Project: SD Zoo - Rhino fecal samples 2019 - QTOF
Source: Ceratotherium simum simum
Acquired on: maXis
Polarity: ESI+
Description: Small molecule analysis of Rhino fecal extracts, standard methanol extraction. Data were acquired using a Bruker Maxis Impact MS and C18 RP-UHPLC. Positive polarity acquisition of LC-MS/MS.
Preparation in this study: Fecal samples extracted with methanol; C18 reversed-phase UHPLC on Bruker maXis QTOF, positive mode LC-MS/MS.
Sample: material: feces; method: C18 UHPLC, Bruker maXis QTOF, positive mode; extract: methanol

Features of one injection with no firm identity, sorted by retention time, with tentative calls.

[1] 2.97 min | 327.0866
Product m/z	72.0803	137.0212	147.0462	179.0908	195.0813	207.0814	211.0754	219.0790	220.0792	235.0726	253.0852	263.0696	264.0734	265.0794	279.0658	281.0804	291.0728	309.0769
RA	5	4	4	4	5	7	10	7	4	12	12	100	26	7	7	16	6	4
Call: Ion formula C18H15O6+; adduct and structure open. A better scan would help confirm this. (p = 0.96).
Peak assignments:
- 309.0769 C18H13O5+ (H2O lost)
- 281.0804 C17H13O4+ (CH2O2 lost)
- 279.0658 C17H11O4+ (CH4O2 lost)
- 263.0696 C17H11O3+ (CH2O2 + H2O lost)
- 253.0852 C16H13O3+ (C2H2O3 lost)
- 219.0790 C16H11O+ (C2H4O5 lost)
- 211.0754 C14H11O2+ (C4H4O4 lost)

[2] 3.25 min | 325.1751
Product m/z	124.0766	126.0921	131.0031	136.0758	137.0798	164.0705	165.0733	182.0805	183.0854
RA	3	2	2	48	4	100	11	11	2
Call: Best ion formula, uncertain: C16H25N2O5+. A better scan would help confirm this. (p = 0.88).
Peak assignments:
- 182.0805 C9H12NO3+ (C7H13NO2 lost)
- 164.0705 C9H10NO2+ (C7H15NO3 lost)
- 136.0758 C8H10NO+ (C8H15NO4 lost)

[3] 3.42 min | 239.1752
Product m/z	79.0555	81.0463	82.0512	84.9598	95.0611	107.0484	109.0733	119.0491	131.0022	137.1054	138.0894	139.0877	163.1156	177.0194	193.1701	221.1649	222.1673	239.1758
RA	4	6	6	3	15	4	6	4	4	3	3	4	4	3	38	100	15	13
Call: Best ion formula, uncertain: C13H23N2O2+. This ion alone may not settle the call. (p = 0.63).
Peak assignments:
- 239.1758 C13H23N2O2+ precursor
- 221.1649 C13H21N2O+ (H2O lost)
- 193.1701 C12H21N2+ (CH2O2 lost)
- 107.0484 C7H7O+ (C6H16N2O lost)
- 95.0611 C5H7N2+ (C8H16O2 lost)

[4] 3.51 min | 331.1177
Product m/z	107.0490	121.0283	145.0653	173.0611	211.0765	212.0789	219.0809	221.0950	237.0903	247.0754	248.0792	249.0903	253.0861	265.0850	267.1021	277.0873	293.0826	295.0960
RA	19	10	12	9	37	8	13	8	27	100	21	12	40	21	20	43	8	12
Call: C18H19O6+; most likely C18H18O6 as [M+H]+. No structure assigned. (p = 0.71).
Peak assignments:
- 295.0960 C18H15O4+ (2 H2O lost)
- 267.1021 C17H15O3+ (CH2O2 + H2O lost)
- 265.0850 C17H13O3+ (CH6O3 lost)
- 253.0861 C16H13O3+ (C2H6O3 lost)
- 249.0903 C17H13O2+ (CH6O4 lost)
- 247.0754 C17H11O2+ (CH8O4 lost)
- 237.0903 C16H13O2+ (C2H6O4 lost)
- 221.0950 C16H13O+ (C2H6O5 lost)
- 219.0809 C16H11O+ (C2H8O5 lost)
- 145.0653 C10H9O+ (C8H10O5 lost)
- 121.0283 C7H5O2+
- 107.0490 C7H7O+

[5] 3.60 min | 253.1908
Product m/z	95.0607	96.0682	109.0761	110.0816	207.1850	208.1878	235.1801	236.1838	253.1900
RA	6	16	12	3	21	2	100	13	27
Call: Tentatively 10-(1-methylimidazol-2-yl)decanoic acid, Cn1ccnc1CCCCCCCCCC(=O)O (C14H24N2O2, [M+H]+). (p = 0.52).
Peak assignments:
- 253.1900 C14H25N2O2+ precursor
- 235.1801 C14H23N2O+ (H2O lost)
- 207.1850 C13H23N2+ (CH2O2 lost)
- 109.0761 C6H9N2+ (C8H16O2 lost)
- 95.0607 C5H7N2+ (C9H18O2 lost)
Possible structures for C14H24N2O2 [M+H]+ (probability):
- 10-(1-methylimidazol-2-yl)decanoic acid, Cn1ccnc1CCCCCCCCCC(=O)O, p=0.52
- not listed, p=0.48

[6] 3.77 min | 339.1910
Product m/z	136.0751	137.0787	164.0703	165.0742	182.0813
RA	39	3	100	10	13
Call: Formula candidates: C17H27N2O5+ 0.53. Assuming C17H27N2O5+: main product ions: 182.0813 C9H12NO3+, 164.0703 C9H10NO2+, 136.0751 C8H10NO+. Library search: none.

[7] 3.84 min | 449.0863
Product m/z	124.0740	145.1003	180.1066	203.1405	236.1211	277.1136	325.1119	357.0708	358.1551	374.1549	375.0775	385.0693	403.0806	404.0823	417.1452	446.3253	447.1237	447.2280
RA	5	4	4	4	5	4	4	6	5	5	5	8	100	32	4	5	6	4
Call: Best ion formula, uncertain: C24H17O9+. (p = 0.85).
Peak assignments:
- 403.0806 C23H15O7+ (CH2O2 lost)
- 385.0693 C23H13O6+ (CH2O2 + H2O lost)

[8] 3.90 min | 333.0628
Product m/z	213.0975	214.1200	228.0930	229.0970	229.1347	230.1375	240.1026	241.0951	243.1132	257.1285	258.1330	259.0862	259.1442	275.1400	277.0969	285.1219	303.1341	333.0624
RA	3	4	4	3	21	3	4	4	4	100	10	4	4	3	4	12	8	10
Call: Ion formula C12H14N4NaO4S+; adduct and structure open. This ion alone may not settle the call. Some main peaks are unassigned, so the spectrum may be mixed.

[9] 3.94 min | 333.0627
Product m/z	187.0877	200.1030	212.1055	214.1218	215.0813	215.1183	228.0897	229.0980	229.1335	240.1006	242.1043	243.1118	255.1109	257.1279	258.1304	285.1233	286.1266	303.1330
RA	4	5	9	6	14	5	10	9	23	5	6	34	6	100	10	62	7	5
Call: Ion formula C12H14N4NaO4S+; adduct and structure open. This ion alone may not settle the call. Some main peaks are unassigned, so the spectrum may be mixed.

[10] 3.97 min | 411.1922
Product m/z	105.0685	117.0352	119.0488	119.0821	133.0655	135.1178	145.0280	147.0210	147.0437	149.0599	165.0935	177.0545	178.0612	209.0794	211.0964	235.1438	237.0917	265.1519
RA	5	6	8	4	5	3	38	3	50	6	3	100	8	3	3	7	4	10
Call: [M+H]+ of C23H26N2O5, probably COc1cc(C=CC(=O)NCCCCNC(=O)C=Cc2ccc(O)cc2)ccc1O. Likely class: Cinnamic acids and derivatives. (p = 0.71).
Peak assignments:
- 237.0917 C16H13O2+ (C7H14N2O3 lost)
- 235.1438 C13H19N2O2+ from *NCCCCNC(=O)C=Cc1ccc(O)cc1
- 177.0545 C10H9O3+ feruloyl acylium
- 149.0599 C9H9O2+
- 147.0437 C9H7O2+ coumaroyl acylium
- 145.0280 C9H5O2+
- 133.0655 C9H9O+
- 119.0821 C4H11N2O2+
- 119.0488 C8H7O+ from *C=Cc1ccc(O)cc1
Possible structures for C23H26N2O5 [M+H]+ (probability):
- COc1cc(C=CC(=O)NCCCCNC(=O)C=Cc2ccc(O)cc2)ccc1O, p=0.71
- Coumaroyl feruloylputrescine, COc1cc(C=CC(=O)N(CCCCN)C(=O)C=Cc2ccc(O)cc2)ccc1O, p=0.04
- not listed, p=0.25

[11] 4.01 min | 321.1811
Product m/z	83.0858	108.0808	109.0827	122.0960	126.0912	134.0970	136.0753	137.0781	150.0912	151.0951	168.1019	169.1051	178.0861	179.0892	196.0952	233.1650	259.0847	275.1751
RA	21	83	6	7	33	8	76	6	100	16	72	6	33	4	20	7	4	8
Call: C17H25N2O4+; most likely C17H24N2O4 as [M+H]+. No structure assigned. (p = 0.90).
Peak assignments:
- 275.1751 C16H23N2O2+ (CH2O2 lost)
- 233.1650 C14H21N2O+ (C3H4O3 lost)
- 178.0861 C10H12NO2+ (C7H13NO2 lost)
- 168.1019 C9H14NO2+ (C8H11NO2 lost)
- 150.0912 C9H12NO+ (C8H13NO3 lost)
- 136.0753 C8H10NO+ (C9H15NO3 lost)
- 134.0970 C9H12N+ (C8H13NO4 lost)
- 126.0912 C7H12NO+ (C10H13NO3 lost)
- 122.0960 C8H12N+ (C9H13NO4 lost)
- 108.0808 C7H10N+
- 83.0858 C6H11+

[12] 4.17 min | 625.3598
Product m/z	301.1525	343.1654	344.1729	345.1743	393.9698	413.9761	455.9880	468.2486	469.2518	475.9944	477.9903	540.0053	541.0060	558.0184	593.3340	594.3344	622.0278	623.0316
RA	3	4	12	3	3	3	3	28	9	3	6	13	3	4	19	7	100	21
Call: Ion formula C34H49N4O7+; adduct and structure open. A better scan would help confirm this. Some main peaks are unassigned, so the spectrum may be mixed.

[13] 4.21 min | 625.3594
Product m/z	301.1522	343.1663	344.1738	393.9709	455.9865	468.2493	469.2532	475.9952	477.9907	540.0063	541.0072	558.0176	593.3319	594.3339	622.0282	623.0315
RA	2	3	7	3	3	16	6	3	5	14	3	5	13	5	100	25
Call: Ion formula C34H49N4O7+; adduct and structure open. A better scan would help confirm this. Some main peaks are unassigned, so the spectrum may be mixed.

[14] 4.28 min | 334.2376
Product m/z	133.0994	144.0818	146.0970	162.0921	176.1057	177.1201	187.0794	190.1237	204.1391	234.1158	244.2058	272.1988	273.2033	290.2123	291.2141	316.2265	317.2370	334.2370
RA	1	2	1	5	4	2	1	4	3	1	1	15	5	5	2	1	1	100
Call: Best ion formula, uncertain: C20H32NO3+.

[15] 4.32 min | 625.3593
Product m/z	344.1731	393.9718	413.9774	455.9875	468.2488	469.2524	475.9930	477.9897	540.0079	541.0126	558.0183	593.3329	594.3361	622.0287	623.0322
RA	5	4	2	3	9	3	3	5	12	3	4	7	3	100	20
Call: Ion formula C34H49N4O7+; adduct and structure open. A better scan would help confirm this. Some main peaks are unassigned, so the spectrum may be mixed.

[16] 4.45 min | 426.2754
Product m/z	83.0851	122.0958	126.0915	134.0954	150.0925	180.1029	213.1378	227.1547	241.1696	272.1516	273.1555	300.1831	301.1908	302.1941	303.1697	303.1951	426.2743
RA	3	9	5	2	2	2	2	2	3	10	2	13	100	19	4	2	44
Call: Best ion formula, uncertain: C25H36N3O3+. (p = 0.69).
Peak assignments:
- 426.2743 C25H36N3O3+ precursor
- 301.1908 C18H25N2O2+ (C7H11NO lost)
- 300.1831 C18H24N2O2+•
- 126.0915 C7H12NO+
- 122.0958 C8H12N+

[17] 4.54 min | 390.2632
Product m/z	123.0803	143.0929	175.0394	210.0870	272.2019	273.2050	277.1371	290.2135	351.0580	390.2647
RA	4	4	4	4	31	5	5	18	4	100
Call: Ion formula C23H36NO4+; adduct and structure open. A better scan would help confirm this. (p = 0.95).
Peak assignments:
- 390.2647 C23H36NO4+ precursor
- 272.2019 C18H26NO+ (C5H10O3 lost)
- 175.0394 C10H7O3+
- 123.0803 C8H11O+

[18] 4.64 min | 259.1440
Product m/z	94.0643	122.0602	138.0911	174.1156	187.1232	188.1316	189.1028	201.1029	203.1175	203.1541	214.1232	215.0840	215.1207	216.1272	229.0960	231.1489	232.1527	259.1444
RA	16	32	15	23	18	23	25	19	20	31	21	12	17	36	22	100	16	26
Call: Best ion formula, uncertain: C15H19N2O2+. (p = 0.63).
Peak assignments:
- 259.1444 C15H19N2O2+ precursor
- 231.1489 C14H19N2O+ (CO lost)
- 229.0960 C13H13N2O2+ (C2H6 lost)
- 214.1232 C14H16NO+ (CH3NO lost)
- 203.1541 C13H19N2+ (C2O2 lost)
- 203.1175 C12H15N2O+ (C3H4O lost)
- 201.1029 C12H13N2O+ (C3H6O lost)
- 189.1028 C11H13N2O+ (C4H6O lost)
- 187.1232 C12H15N2+ (C3H4O2 lost)
- 174.1156 C11H14N2+•
- 138.0911 C8H12NO+ (C7H7NO lost)
- 122.0602 C7H8NO+ (C8H11NO lost)
- 94.0643 C6H8N+ (C9H11NO2 lost)

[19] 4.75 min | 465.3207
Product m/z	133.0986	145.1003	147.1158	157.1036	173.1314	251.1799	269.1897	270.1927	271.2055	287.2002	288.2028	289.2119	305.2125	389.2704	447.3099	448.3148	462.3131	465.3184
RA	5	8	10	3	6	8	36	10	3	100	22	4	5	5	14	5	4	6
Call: C27H45O6+; most likely C27H44O6 as [M+H]+. No structure assigned. Likely class: Steroids and steroid derivatives. (p = 0.90).
Peak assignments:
- 465.3184 C27H45O6+ precursor
- 447.3099 C27H43O5+ (H2O lost)
- 287.2002 C19H27O2+ (C8H18O4 lost)
- 251.1799 C19H23+
- 173.1314 C13H17+
- 147.1158 C11H15+
- 145.1003 C11H13+
Possible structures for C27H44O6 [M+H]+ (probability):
- atroviolacegenin, CC1C2C(CC3C4CC(O)C5CC(O)C(O)CC5(C)C4CCC32C)OC12CCC(CO)CO2, p=0.17
- not listed, p=0.83

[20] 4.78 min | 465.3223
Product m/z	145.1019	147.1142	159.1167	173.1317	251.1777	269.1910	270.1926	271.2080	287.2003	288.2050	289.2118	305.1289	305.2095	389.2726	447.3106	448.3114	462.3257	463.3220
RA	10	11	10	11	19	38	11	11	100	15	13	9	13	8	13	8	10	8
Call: Losses from the precursor: H2O to 447.3106. By mass alone: 173.1317 C13H17+, 159.1167 C12H15+. Formula: undetermined. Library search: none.

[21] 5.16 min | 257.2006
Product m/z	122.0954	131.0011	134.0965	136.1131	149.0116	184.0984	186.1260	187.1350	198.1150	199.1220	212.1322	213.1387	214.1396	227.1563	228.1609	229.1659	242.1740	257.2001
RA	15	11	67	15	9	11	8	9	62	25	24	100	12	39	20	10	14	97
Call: [M+H]+ of C17H24N2; a weak lead is CCC1=C(C)C(=Cc2[nH]c(C)c(CC)c2C)N=C1C or something close to it. (p = 0.52).
Peak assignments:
- 257.2001 C17H25N2+ precursor
- 228.1609 C15H20N2+•
- 213.1387 C14H17N2+ (C3H8 lost)
- 199.1220 C13H15N2+ (C4H10 lost)
- 134.0965 C9H12N+ (C8H13N lost)
- 122.0954 C8H12N+ (C9H13N lost)
Possible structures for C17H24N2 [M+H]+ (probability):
- CCC1=C(C)C(=Cc2[nH]c(C)c(CC)c2C)N=C1C, p=0.31
- CCC1=C(C)C(C)=NC1=Cc1[nH]c(C)c(CC)c1C, p=0.14
- CCC1=C(CC)C(=Cc2[nH]cc(CC)c2CC)N=C1, p=0.06
- CCC1=C(C)C(C)=NC1=Cc1[nH]c(C)c(C)c1CC, p=0.04
- not listed, p=0.45

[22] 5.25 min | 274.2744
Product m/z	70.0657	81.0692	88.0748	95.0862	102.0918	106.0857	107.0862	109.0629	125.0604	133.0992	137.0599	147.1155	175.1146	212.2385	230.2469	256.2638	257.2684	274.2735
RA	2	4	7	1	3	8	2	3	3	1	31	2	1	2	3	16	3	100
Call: Ion formula C16H36NO2+; adduct and structure open. (p = 1.00).
Peak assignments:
- 274.2735 C16H36NO2+ precursor
- 256.2638 C16H34NO+ (H2O lost)
- 230.2469 C14H32NO+ (C2H4O lost)
- 95.0862 C7H11+ (C9H25NO2 lost)
- 81.0692 C6H9+ (C10H27NO2 lost)

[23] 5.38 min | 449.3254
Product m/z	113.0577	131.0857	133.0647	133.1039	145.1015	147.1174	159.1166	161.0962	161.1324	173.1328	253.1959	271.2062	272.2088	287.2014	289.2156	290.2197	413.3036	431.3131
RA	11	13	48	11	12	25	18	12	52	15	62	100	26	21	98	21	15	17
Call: C27H45O5+; most likely C27H44O5 as [M+H]+. No structure assigned. (p = 0.82).
Peak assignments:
- 431.3131 C27H43O4+ (H2O lost)
- 413.3036 C27H41O3+ (2 H2O lost)
- 289.2156 C19H29O2+ (C8H16O3 lost)
- 287.2014 C19H27O2+ (C8H18O3 lost)
- 271.2062 C19H27O+ (C8H18O4 lost)
- 173.1328 C13H17+
- 161.1324 C12H17+
- 161.0962 C11H13O+
- 159.1166 C12H15+
- 147.1174 C11H15+
- 145.1015 C11H13+
- 133.0647 C9H9O+
- 131.0857 C10H11+
Possible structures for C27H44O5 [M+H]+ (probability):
- Paniculogenin, CC1COC2(OC3CC4C5CC(O)C6CC(O)CCC6(C)C5CCC4(C)C3C2C)C(O)C1, p=0.09
- CC1C2C(CC3C4CCC5CC(O)CC(O)C5(C)C4CCC32C)OC12CCC(C)(O)CO2, p=0.05
- Asperagenin, CC1C2C(CC3C4CC(O)C5CC(O)CCC5(C)C4CCC32C)OC12CCC(C)(O)CO2, p=0.03
- not listed, p=0.83

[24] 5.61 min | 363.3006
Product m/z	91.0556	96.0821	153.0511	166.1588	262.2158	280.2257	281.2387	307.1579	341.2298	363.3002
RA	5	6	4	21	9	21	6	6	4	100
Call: Best ion formula, uncertain: C22H39N2O2+. (p = 0.71).
Peak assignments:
- 363.3002 C22H39N2O2+ precursor
- 280.2257 C17H30NO2+ (C5H9N lost)
- 262.2158 C17H28NO+ (C5H11NO lost)
- 166.1588 C11H20N+ (C11H19NO2 lost)

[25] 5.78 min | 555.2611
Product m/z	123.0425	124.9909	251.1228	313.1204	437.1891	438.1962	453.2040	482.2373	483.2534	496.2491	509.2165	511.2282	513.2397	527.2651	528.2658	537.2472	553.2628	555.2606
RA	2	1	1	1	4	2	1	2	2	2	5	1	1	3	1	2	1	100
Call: Losses from the precursor: CO to 527.2651, C2H6O to 509.2165. Formula: undetermined. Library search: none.
